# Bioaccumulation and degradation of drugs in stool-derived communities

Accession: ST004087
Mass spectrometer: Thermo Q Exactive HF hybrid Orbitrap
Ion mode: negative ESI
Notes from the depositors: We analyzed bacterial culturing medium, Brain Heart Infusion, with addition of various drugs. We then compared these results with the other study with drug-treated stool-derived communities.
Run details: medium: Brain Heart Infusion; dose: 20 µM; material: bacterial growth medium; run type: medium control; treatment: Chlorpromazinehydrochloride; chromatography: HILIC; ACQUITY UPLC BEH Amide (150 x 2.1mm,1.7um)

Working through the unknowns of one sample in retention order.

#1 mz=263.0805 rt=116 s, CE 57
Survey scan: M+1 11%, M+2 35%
104.9372 = 19; 140.1548 = 20; 183.1138 = 30 [C9H15N2O2-]; 227.1037 = 100 [C10H15N2O4-]
What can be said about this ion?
[M+Cl]- of C10H16N2O4; probably Pyroglutamylvaline, CC(C)C(NC(=O)C1CCC(=O)N1)C(=O)O or a near isomer. This ion alone may not settle the call.

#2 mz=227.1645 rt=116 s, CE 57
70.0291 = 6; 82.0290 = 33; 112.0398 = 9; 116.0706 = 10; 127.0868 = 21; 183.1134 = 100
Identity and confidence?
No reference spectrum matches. No confident formula. The spectrum may be mixed.

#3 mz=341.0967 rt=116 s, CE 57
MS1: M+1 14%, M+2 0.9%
68.9948 = 82 [CF3-]; 112.9848 = 100 [C2F3O2-]; 227.1031 = 6
Best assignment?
Tentatively Pyroglutamylvaline, CC(C)C(NC(=O)C1CCC(=O)N1)C(=O)O or a related isomer (C10H16N2O4, [M+CF3COO]-). Likely class: Carboxylic acids and derivatives. This ion alone may not settle the call.

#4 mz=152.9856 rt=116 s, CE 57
71.0126 = 6 [C3H3O2-]; 79.9565 = 20; 80.9643 = 100 [HO3S-]; 152.9855 = 21 [precursor]
Identity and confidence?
Tentatively 3-Sulfopropanoic acid, O=C(O)CCS(=O)(=O)O (C3H6O5S, [M-H]-). Likely class: Organic sulfonic acids and derivatives.
Possible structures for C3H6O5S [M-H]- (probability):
  3-Sulfopropanoic acid, O=C(O)CCS(=O)(=O)O: 58%
  3-hydroxy-2-oxopropane-1-sulfonic acid, O=C(CO)CS(=O)(=O)O: 5%
  other: 37%

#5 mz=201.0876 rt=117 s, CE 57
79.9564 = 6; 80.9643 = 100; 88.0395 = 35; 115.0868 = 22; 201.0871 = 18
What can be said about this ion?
Composition C8H13N2O4-; not identified further. Some main peaks are unassigned, so the spectrum may be mixed. The spectrum may be mixed.

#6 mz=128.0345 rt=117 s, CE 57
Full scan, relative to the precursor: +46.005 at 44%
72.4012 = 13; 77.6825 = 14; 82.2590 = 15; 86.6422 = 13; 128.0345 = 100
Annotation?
Best ion formula, uncertain: C5H6NO3-. A better scan would help confirm this.

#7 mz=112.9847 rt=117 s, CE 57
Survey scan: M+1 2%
68.9948 = 100 [CF3-]
What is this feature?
[M-H]- of C2HF3O2, probably Trifluoroacetic acid, O=C(O)C(F)(F)F. A better scan would help confirm this.
Possible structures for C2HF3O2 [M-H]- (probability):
  Trifluoroacetic acid, O=C(O)C(F)(F)F: 77%
  other: 23%

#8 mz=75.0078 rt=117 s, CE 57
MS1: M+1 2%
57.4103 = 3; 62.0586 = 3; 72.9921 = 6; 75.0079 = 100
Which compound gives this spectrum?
Composition C2H3O3-; not identified further. A better scan would help confirm this.
